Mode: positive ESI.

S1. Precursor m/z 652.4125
strong (>30%): 87.0443 [C4H7O2+] 89.0600 [C4H9O2+] 113.0598 [C6H9O2+]
medium (5-30%): 84.0446 84.0809 86.0968 95.0491 [C6H7O+] 101.0598 [C5H9O2+] 110.0717 116.0709 117.0916 [C6H13O2+] 120.0809 129.1026 131.0709 [C6H11O3+] 133.0859 [C6H13O3+] 177.1134 [C8H17O4+] 214.1922 447.3463
weak (<5%): 136.0755 144.0655 157.0860 [C8H13O3+] 181.0855 [C10H13O3+]
Interpretation: [M+NH4]+ of C28H58O15; best candidate, uncertain: HO-PEG14-OH, OCCOCCOCCOCCOCCOCCOCCOCCOCCOCCOCCOCCOCCOCCO. Likely class: Organooxygen compounds. (p = 0.65). Retention 5.4 min.
Candidates for C28H58O15 [M+NH4]+, with the chance of each: HO-PEG14-OH, OCCOCCOCCOCCOCCOCCOCCOCCOCCOCCOCCOCCOCCOCCO (65%); not listed (35%)

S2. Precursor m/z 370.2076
strong (>30%): 99.0442 [C5H7O2+] 117.0547 [C5H9O3+]
medium (5-30%): 87.0442 [C4H7O2+] 115.0755 [C6H11O2+] 131.0704 [C6H11O3+]
weak (<5%): 89.0598 100.1122 103.0754 127.0754 133.0861 146.1177 161.0813 [C7H13O4+] 175.0970 243.1705 289.1425 335.1121 335.1484 338.1232 339.1660 353.1218 353.1617 370.2023
Interpretation: Tentatively COC(=O)CCOCCOCCOCCOCCOCCC(=O)O or a related isomer (C15H28O9, [M+NH4]+). Likely class: Carboxylic acids and derivatives. (p = 0.50). Retention 5.2 min.
Candidates for C15H28O9 [M+NH4]+, with the chance of each: COC(=O)CCOCCOCCOCCOCCOCCC(=O)O (36%); COC(=O)CCOCCOCCOCCOCCOCC(=O)OC (16%); not listed (48%)

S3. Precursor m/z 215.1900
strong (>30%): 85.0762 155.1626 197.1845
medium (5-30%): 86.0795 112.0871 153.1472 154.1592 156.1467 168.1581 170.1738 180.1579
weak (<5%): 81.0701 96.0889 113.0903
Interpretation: Small ions: 154.1592 C10H20N+. Retention 5.2 min.

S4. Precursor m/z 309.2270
strong (>30%): 117.0912 [C6H13O2+] 127.0756 [C7H11O2+]
medium (5-30%): 89.0598 [C4H9O2+] 99.0808 [C6H11O+] 115.0756 [C6H11O2+] 135.0805 [C9H11O+] 143.0858 [C11H11+] 159.1172 [C12H15+] 175.0755 175.1332 [C9H19O3+] 189.0914 203.1066 217.1215 231.1019 245.1170 249.1142 263.1292 277.1134 291.0781 291.1248 292.1751 309.2240 [precursor]
Interpretation: Ion formula probably C15H33O6+. A better scan would help confirm this. (p = 0.69). Retention 5.4 min.
Candidates for C15H32O6 [M+H]+, with the chance of each: PPG (5), CC(O)COC(C)COC(C)COC(C)COC(C)CO (19%); CC(O)COC(C)COCC(C)OCC(C)OCC(C)O (4%); not listed (77%)

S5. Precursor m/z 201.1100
strong (>30%): 111.0442 [C6H7O2+] 115.0754 [C6H11O2+] 129.0547 [C6H9O3+] 201.1123 [precursor]
medium (5-30%): 83.0493 [C5H7O+] 97.0649 [C6H9O+] 143.0704 [C7H11O3+] 161.0810 [C7H13O4+]
weak (<5%): 81.0701 85.0285 95.0856 101.0598 123.0805 141.0910 169.0861 [C9H13O3+]
Interpretation: Likely formula C10H16O4 ([M+H]+, ion C10H17O4+). (p = 0.80). Retention 5.2 min.

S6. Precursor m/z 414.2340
strong (>30%): 87.0443 [C4H7O2+] 99.0442 [C5H7O2+] 117.0548 [C5H9O3+]
medium (5-30%): 131.0705 [C6H11O3+] 161.0811 [C7H13O4+] 414.2336 [precursor]
weak (<5%): 89.0598 103.0753 115.0756 143.0704 175.0968 [C8H15O4+] 233.1021 249.1333 365.1829
Interpretation: Tentatively COC(=O)CCOCCOCCOCCOCCOCCOCC(=O)OC or a related isomer (C17H32O10, [M+NH4]+). Likely class: Carboxylic acids and derivatives. (p = 0.51). Retention 5.4 min.
Candidates for C17H32O10 [M+NH4]+, with the chance of each: COC(=O)CCOCCOCCOCCOCCOCCOCCC(=O)O (22%); COC(=O)CCOCCOCCOCCOCCOCCOCC(=O)OC (10%); not listed (68%)

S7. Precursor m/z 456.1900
strong (>30%): 214.1915 [C11H24N3O+] 315.1225 [C18H19O5+] 343.1181 [C17H22KNO4+•] 361.1286 [C17H24KNO5+•] 375.1443 [C18H26KNO5+•] 389.1211 393.1565 403.1336 407.1337 421.1475 439.1622
medium (5-30%): 255.1025 [C16H15O3+] 269.1176 [C17H17O3+] 297.1119 [C18H17O4+] 301.1079 [C17H17O5+] 325.1073 [C17H20KNO3+•] 347.1131 [C16H22KNO5+•] 357.1341 [C18H24KNO4+•] 371.1093 379.1405 447.3483 456.1843
Interpretation: Ion formula probably C22H31KN3O5+. Another ion of the same compound would help confirm this. (p = 0.58). Retention 5.1 min.

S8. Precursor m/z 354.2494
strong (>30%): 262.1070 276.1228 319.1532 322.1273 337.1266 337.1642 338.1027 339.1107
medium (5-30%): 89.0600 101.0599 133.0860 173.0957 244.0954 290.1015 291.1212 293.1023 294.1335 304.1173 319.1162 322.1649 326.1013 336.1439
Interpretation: Composition C16H36NO7+; not identified further. A better scan would help confirm this. Retention 5.3 min.

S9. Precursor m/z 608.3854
strong (>30%): 87.0443 [C4H7O2+] 89.0599 [C4H9O2+] 214.1915
medium (5-30%): 84.0447 84.0811 86.0967 95.0494 [C6H7O+] 113.0597 [C6H9O2+] 116.0708 120.0811 121.0648 [C8H9O+] 131.0704 [C6H11O3+] 133.0863 [C6H13O3+] 177.1124 [C8H17O4+] 243.0861 [C11H15O6+]
weak (<5%): 97.0650 129.1026 175.0978 179.0708 229.0851 386.2276 447.3495
Interpretation: Ion formula probably C26H58NO14+. (p = 0.74). Retention 5.2 min.

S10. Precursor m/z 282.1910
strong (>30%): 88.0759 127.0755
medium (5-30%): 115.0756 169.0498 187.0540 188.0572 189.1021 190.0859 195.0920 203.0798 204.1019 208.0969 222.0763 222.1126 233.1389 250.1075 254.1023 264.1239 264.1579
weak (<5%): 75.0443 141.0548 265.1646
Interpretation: Small ions: 88.0759 C4H10NO+. Tentative formulas, best first: C12H28NO6+ (38% of fragment height). Retention 5.2 min.

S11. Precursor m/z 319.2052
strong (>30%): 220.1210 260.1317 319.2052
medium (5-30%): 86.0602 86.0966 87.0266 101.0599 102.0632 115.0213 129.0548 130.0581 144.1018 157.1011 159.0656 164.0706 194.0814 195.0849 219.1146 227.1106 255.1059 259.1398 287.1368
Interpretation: Losses from the precursor: C3H9N to 260.1317. Small ions: 157.1011 C12H13+, 144.1018 C7H14NO2+, 129.0548 C6H9O3+, 101.0599 C5H9O2+, 86.0966 C5H12N+, 86.0602 C4H8NO+. Retention 5.4 min.

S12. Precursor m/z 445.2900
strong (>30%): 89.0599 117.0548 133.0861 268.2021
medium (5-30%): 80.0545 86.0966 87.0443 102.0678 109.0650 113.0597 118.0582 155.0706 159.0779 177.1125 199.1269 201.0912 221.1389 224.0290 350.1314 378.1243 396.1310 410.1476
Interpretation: Small ions: 155.0706 C8H11O3+, 133.0861 C6H13O3+, 117.0548 C5H9O3+, 113.0597 C6H9O2+, 109.0650 C7H9O+, 89.0599 C4H9O2+, 87.0443 C4H7O2+, 86.0966 C5H12N+. Retention 5.3 min.

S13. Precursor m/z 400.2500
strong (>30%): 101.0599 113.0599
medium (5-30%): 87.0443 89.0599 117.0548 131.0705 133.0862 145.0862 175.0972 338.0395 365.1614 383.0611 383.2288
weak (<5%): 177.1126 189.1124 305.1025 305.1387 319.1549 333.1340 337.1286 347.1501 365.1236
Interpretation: Small ions: 145.0862 C7H13O3+, 133.0862 C6H13O3+, 131.0705 C6H11O3+, 117.0548 C5H9O3+, 113.0599 C6H9O2+, 101.0599 C5H9O2+, 89.0599 C4H9O2+, 87.0443 C4H7O2+. Retention 5.1 min.

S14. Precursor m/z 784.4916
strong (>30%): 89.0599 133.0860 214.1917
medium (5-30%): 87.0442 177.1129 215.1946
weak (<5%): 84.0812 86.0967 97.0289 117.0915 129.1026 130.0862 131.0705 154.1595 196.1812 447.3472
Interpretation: Ion formula probably C34H74NO18+. Retention 5.1 min.

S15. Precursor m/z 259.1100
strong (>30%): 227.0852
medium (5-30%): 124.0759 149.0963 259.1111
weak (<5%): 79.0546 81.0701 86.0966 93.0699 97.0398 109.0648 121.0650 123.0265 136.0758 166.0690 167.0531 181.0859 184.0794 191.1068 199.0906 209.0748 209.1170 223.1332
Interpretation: Small ions: 149.0963 C10H13O+, 124.0759 C7H10NO+. Retention 5.1 min.

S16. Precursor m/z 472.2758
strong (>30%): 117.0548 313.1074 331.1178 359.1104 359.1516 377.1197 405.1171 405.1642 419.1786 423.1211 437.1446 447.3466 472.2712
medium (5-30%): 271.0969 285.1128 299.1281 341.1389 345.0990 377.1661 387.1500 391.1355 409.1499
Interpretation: Small ions: 117.0548 C5H9O3+. Retention 5.3 min.

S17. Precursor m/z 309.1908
strong (>30%): 89.0599 [C4H9O2+] 115.0755 [C6H11O2+] 127.0755 [C7H11O2+]
medium (5-30%): 83.0493 [C5H7O+] 101.0598 [C5H9O2+] 123.0806 [C8H11O+] 133.0861 [C6H13O3+] 149.0599 [C9H9O2+] 161.0964 [C11H13O+] 175.0753 177.1128 [C8H17O4+] 189.0906 203.1063 204.1028 217.0853 217.1214 231.1014 245.1163 264.1231 277.1169 277.1653 [C13H25O6+] 291.1241
Interpretation: Ion formula probably C14H29O7+. Another ion of the same compound would help confirm this. (p = 0.74). Retention 5.3 min.

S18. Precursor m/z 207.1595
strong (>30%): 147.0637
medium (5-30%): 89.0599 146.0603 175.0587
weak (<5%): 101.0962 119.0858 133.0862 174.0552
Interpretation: Composition C10H23O4+; not identified further. A better scan would help confirm this. Some main peaks are unassigned, so the spectrum may be mixed. Retention 5.3 min.

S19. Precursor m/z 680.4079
strong (>30%): 89.0599 [C4H9O2+] 117.0548 [C5H9O3+]
medium (5-30%): 87.0443 [C4H7O2+] 133.0861 [C6H13O3+] 161.0811 [C7H13O4+] 177.1124 [C8H17O4+]
weak (<5%): 86.0965 117.0913 131.0705 175.0967 447.3498
Interpretation: [M+NH4]+ of C29H58O16; best candidate, uncertain: COC(=O)COCCOCCOCCOCCOCCOCCOCCOCCOCCOCCOCCOCCOCCO. Likely class: Carboxylic acids and derivatives. (p = 0.69). Retention 5.4 min.
Candidates for C29H58O16 [M+NH4]+, with the chance of each: COC(=O)COCCOCCOCCOCCOCCOCCOCCOCCOCCOCCOCCOCCOCCO (69%); O=C(O)CCOCCOCCOCCOCCOCCOCCOCCOCCOCCOCCOCCOCCOCCO (3%); not listed (28%)

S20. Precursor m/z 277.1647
strong (>30%): 89.0599 [C4H9O2+] 127.0755 [C7H11O2+] 230.9790 258.9740
medium (5-30%): 83.0494 [C5H7O+] 99.0442 [C5H7O2+] 101.0600 [C5H9O2+] 133.0859 [C6H13O3+] 143.0855 [C11H11+] 145.1011 [C11H13+] 157.1014 [C12H13+] 159.1170 [C12H15+] 171.1169 177.1139 185.0975 189.0904 [C12H13O2+] 203.1070 217.0873 217.1236 218.1179 231.1372 245.1287
Interpretation: Likely formula C13H24O6 ([M+H]+, ion C13H25O6+). A better scan would help confirm this. (p = 0.87). Retention 5.3 min.

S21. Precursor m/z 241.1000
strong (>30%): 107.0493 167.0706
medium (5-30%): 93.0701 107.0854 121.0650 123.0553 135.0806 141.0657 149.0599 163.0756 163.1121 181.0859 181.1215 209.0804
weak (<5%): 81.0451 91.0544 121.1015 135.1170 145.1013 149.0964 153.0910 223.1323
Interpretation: Small ions: 163.1121 C11H15O+, 141.0657 C6H9N2O2+, 135.0806 C9H11O+, 123.0553 C6H7N2O+, 121.0650 C8H9O+, 107.0854 C8H11+, 107.0493 C7H7O+, 93.0701 C7H9+. Retention 5.2 min.

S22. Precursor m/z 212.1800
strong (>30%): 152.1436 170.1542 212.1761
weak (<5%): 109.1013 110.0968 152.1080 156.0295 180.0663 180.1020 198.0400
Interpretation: Unknown. Retention 5.2 min.

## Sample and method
Source given for the study: environmental samples
Mass spectrometer: Q Exactive
Setting: coral reef, Moorea
Extract: solid-phase extraction (PPL)
Material: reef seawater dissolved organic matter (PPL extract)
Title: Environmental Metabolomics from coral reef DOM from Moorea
